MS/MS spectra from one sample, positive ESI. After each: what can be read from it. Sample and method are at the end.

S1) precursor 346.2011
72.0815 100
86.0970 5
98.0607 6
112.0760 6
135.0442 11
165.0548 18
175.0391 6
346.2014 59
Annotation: Tentative composition C20H28NO4+. Confidence 0.84. RT = 218 s.
Assigned peaks: 346.2014 = precursor | 175.0391 = C10H7O3+ (loss of C10H21NO) | 165.0548 = C9H9O3+ (loss of C11H19NO) | 135.0442 = C8H7O2+ | 112.0760 = C6H10NO+ | 98.0607 = C5H8NO+ | 86.0970 = C5H12N+ | 72.0815 = C4H10N+

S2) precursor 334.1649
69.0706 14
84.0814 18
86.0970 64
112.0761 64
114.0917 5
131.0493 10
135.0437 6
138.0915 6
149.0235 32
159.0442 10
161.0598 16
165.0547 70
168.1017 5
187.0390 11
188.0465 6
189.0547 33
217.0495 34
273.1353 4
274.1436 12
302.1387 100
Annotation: [M+H]+ of C18H23NO5; best candidate, uncertain: COC(c1ccc2c(c1)OCO2)C(O)C=CC(=O)N1CCCCC1. Confidence 0.53. RT = 217 s.
Structure candidates for C18H23NO5 [M+H]+, most likely first: COC(c1ccc2c(c1)OCO2)C(O)C=CC(=O)N1CCCCC1 0.53 | not listed 0.47
Assigned peaks: 302.1387 = C17H20NO4+ (loss of CH4O) | 274.1436 = C16H20NO3+ (loss of C2H4O2) | 217.0495 = C12H9O4+ (loss of C6H15NO) | 189.0547 = C11H9O3+ (loss of C7H15NO2) | 187.0390 = C11H7O3+ (loss of C7H17NO2) | 168.1017 = C9H14NO2+ (loss of C9H10O3) | 165.0547 = C9H9O3+ (loss of C9H15NO2) | 161.0598 = C10H9O2+ (loss of C8H15NO3) | 159.0442 = C10H7O2+ (loss of C8H17NO3) | 149.0235 = C8H5O3+ (loss of C10H19NO2) | 138.0915 = C8H12NO+ (loss of C10H12O4) | 135.0437 = C8H7O2+ (loss of C10H17NO3) | 131.0493 = C9H7O+ | 114.0917 = C6H12NO+ | 112.0761 = C6H10NO+ | 86.0970 = C5H12N+ | 84.0814 = C5H10N+ | 69.0706 = C5H9+

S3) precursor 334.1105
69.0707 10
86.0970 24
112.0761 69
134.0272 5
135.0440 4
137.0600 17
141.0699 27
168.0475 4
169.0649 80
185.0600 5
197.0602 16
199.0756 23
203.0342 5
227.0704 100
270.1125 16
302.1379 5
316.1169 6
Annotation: Candidate ion formulas, none certain: C17H20NO4S+ 0.75. The first would be C17H19NO4S as [M+H]+. If C17H20NO4S+: fragment formulas: 270.1125 C16H16NO3+, 227.0704 C14H11O3+, 203.0342 C11H7O4+, 199.0756 C13H11O2+, 197.0602 C13H9O2+, 185.0600 C12H9O2+, 169.0649 C12H9O+, 168.0475 C8H10NOS+, 141.0699 C11H9+, 137.0600 C8H9O2+, 135.0440 C8H7O2+, 134.0272 C4H8NO2S+, 112.0761 C6H10NO+, 86.0970 C5H12N+, 69.0707 C5H9+. RT = 225 s

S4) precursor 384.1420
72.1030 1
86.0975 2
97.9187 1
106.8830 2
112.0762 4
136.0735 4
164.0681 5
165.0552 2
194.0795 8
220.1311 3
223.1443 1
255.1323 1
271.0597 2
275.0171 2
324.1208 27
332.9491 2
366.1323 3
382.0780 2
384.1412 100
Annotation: Tentative composition C19H23NNaO6+. Confidence 0.55. RT = 225 s.
Assigned peaks: 384.1412 = precursor | 366.1323 = C19H21NNaO5+ (loss of H2O) | 324.1208 = C17H19NNaO4+ (loss of C2H4O2) | 271.0597 = C15H11O5+ (loss of C4H12NNaO) | 220.1311 = C11H19NNaO2+ (loss of C8H4O4) | 194.0795 = C8H13NNaO3+ (loss of C11H10O3) | 165.0552 = C9H9O3+ | 164.0681 = C7H11NNaO2+ | 136.0735 = C6H11NNaO+ | 112.0762 = C6H10NO+ | 86.0975 = C5H12N+

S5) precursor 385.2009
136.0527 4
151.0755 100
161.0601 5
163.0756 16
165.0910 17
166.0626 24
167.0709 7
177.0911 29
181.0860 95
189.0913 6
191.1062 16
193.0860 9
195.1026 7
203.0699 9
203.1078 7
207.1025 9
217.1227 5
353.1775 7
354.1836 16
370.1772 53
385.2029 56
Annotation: Tentative composition C23H29O5+. Confidence 0.87. RT = 222 s.
Assigned peaks: 385.2029 = precursor | 370.1772 = C22H26O5+• | 354.1836 = C22H26O4+• | 217.1227 = C14H17O2+ (loss of C9H12O3) | 207.1025 = C12H15O3+ (loss of C11H14O2) | 203.1078 = C13H15O2+ (loss of C10H14O3) | 203.0699 = C12H11O3+ (loss of C11H18O2) | 195.1026 = C11H15O3+ (loss of C12H14O2) | 193.0860 = C11H13O3+ (loss of C12H16O2) | 191.1062 = C12H15O2+ (loss of C11H14O3) | 189.0913 = C12H13O2+ (loss of C11H16O3) | 181.0860 = C10H13O3+ | 177.0911 = C11H13O2+ | 167.0709 = C9H11O3+ | 166.0626 = C9H10O3+• | 165.0910 = C10H13O2+ | 163.0756 = C10H11O2+ | 161.0601 = C10H9O2+ | 151.0755 = C9H11O2+

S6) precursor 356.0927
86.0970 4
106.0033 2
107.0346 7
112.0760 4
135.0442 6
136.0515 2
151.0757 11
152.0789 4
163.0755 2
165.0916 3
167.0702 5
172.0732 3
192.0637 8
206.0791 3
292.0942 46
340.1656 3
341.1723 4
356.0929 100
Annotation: Low-mass fragments fit 165.0916 C10H13O2+, 112.0760 C6H10NO+, 86.0970 C5H12N+. Candidate ion formulas, none certain: C17H19NNaO4S+ 0.12. RT = 224 s

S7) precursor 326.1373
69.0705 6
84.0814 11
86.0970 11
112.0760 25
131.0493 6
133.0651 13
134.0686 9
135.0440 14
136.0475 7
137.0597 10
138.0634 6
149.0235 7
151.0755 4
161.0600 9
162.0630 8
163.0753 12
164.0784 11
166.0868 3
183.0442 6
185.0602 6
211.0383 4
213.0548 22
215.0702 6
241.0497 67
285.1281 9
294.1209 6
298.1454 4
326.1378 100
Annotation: Low-mass fragments fit 166.0868 C9H12NO2+, 112.0760 C6H10NO+, 86.0970 C5H12N+, 84.0814 C5H10N+, 69.0705 C5H9+. Commonly read as 86.0970 (leucine or isoleucine immonium), 84.0814 (lysine or pipecolate immonium), though other structures fit. Candidate ion formulas, none certain: C12H25NO7P+ 0.38. RT = 218 s

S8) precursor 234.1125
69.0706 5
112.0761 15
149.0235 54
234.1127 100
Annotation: Likely 1-BCP, O=C(c1ccc2c(c1)OCO2)N1CCCCC1 (C13H15NO3, [M+H]+). Confidence 0.72. RT = 223 s.
Structure candidates for C13H15NO3 [M+H]+, most likely first: 1-BCP, O=C(c1ccc2c(c1)OCO2)N1CCCCC1 0.72 | 1,3-benzodioxol-5-yl-(3-methylpyrrolidin-1-yl)methanone, CC1CCN(C(=O)c2ccc3c(c2)OCO3)C1 0.12 | 1,3-benzodioxol-5-yl-(2-methylpyrrolidin-1-yl)methanone, CC1CCCN1C(=O)c1ccc2c(c1)OCO2 0.07 | not listed 0.09
Assigned peaks: 234.1127 = precursor | 149.0235 = C8H5O3+ (piece *C(=O)c1ccc2c(c1)OCO2) | 112.0761 = C6H10NO+ (piece *C(=O)N1CCCCC1) | 69.0706 = C5H9+ (loss of C8H7NO3)

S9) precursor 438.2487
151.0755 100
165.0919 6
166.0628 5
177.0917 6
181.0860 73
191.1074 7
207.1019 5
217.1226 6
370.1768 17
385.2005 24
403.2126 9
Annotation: [M+NH4]+ of C23H32O7; best candidate, uncertain: COc1ccc(CC(CO)C(CO)Cc2cc(OC)c(OC)c(OC)c2)cc1OC. Confidence 0.67. RT = 222 s.
Structure candidates for C23H32O7 [M+NH4]+, most likely first: COc1ccc(CC(CO)C(CO)Cc2cc(OC)c(OC)c(OC)c2)cc1OC 0.67 | not listed 0.33
Assigned peaks: 403.2126 = C23H31O6+ (loss of H2O + NH3) | 385.2005 = C23H29O5+ (loss of 2 H2O + NH3) | 217.1226 = C14H17O2+ | 207.1019 = C12H15O3+ | 191.1074 = C12H15O2+ | 181.0860 = C10H13O3+ | 177.0917 = C11H13O2+ | 165.0919 = C10H13O2+ | 151.0755 = C9H11O2+

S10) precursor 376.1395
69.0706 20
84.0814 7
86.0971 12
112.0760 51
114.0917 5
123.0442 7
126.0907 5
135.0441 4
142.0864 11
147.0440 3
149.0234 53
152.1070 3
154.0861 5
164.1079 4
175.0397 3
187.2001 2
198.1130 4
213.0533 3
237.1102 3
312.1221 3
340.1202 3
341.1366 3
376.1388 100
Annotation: Candidate ion formulas, none certain: C19H22NO7+ 0.87. If C19H22NO7+: fragment formulas: 198.1130 C10H16NO3+, 175.0397 C10H7O3+, 164.1079 C10H14NO+, 154.0861 C8H12NO2+, 152.1070 C9H14NO+, 149.0234 C8H5O3+, 147.0440 C9H7O2+, 142.0864 C7H12NO2+, 135.0441 C8H7O2+, 126.0907 C7H12NO+, 123.0442 C7H7O2+, 114.0917 C6H12NO+, 112.0760 C6H10NO+, 86.0971 C5H12N+, 84.0814 C5H10N+, 69.0706 C5H9+. RT = 220 s

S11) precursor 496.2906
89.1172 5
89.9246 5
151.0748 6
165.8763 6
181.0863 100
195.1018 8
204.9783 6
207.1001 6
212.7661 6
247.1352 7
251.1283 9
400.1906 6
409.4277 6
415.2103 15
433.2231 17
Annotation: Tentative composition C26H42NO8+. Confidence 0.75. RT = 223 s.
Assigned peaks: 433.2231 = C24H33O7+ (loss of C2H9NO) | 251.1283 = C14H19O4+ | 195.1018 = C11H15O3+ | 181.0863 = C10H13O3+ | 151.0748 = C9H11O2+

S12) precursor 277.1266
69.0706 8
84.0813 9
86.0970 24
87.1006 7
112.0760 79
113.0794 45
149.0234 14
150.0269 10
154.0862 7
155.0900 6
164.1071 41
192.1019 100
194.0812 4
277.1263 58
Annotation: Low-mass fragments fit 154.0862 C8H12NO2+, 112.0760 C6H10NO+, 86.0970 C5H12N+, 84.0813 C5H10N+. Commonly read as 86.0970 (leucine or isoleucine immonium), though other structures fit. RT = 221 s

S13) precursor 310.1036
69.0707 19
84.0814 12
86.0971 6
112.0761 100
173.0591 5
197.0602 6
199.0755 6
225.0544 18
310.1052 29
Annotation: Candidate ion formulas, none certain: C13H16N3O6+ 0.89. The first would be C13H15N3O6 as [M+H]+. If C13H16N3O6+: main product ions: 173.0591 C11H9O2+, 112.0761 C6H10NO+, 86.0971 C5H12N+, 84.0814 C5H10N+, 69.0707 C5H9+. RT = 219 s

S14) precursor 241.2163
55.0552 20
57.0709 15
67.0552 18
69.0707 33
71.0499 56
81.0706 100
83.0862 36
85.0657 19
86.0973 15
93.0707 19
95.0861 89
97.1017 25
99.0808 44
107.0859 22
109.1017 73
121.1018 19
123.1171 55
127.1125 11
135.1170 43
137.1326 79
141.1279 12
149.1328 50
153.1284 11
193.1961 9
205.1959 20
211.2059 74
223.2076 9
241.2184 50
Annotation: Mass differences fit CH2O to 211.2059, 2 H2O to 205.1959. Low-mass fragments fit 141.1279 C9H17O+, 137.1326 C10H17+, 127.1125 C8H15O+, 123.1171 C9H15+, 109.1017 C8H13+, 99.0808 C6H11O+, 97.1017 C7H13+, 95.0861 C7H11+, 83.0862 C6H11+, 81.0706 C6H9+. RT = 225 s

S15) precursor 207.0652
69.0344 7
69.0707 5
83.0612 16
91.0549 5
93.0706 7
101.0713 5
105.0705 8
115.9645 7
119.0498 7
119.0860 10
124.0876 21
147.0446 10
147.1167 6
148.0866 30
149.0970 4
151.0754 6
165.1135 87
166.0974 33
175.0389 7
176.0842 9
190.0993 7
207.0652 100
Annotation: Tentative composition C11H11O4+. Some main peaks are unassigned, so the spectrum may be mixed. RT = 221 s

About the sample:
Species named by the depositors: Homo sapiens
Instrument: Q Exactive
Method: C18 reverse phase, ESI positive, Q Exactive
Extract: methanol-water (1:1)
Project: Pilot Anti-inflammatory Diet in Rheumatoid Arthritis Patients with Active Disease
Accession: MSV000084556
